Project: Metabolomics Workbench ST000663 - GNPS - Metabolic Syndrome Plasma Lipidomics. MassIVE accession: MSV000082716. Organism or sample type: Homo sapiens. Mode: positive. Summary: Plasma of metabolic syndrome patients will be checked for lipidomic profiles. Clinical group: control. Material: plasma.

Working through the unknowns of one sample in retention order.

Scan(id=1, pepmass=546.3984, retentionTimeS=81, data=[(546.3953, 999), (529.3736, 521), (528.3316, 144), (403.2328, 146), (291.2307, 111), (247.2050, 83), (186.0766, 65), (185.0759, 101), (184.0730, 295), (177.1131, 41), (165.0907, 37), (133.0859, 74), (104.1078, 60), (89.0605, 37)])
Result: Neutral losses: NH3 to 529.3736. Fragments with one fitting formula: 104.1078 C5H14NO+, 89.0605 C4H9O2+.

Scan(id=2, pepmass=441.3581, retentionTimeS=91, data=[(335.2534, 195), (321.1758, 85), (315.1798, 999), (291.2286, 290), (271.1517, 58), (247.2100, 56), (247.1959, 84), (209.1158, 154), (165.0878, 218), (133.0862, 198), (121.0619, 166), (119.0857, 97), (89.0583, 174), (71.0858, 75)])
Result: Fragments with one fitting formula: 119.0857 C9H11+, 71.0858 C5H11+.

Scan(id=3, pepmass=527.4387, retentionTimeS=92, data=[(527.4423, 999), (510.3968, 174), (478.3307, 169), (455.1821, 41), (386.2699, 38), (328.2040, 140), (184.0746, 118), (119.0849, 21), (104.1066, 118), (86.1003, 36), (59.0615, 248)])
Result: Fragments with one fitting formula: 104.1066 C5H14NO+, 59.0615 C2H7N2+. Commonly read as 104.1066 (choline), though other structures fit.
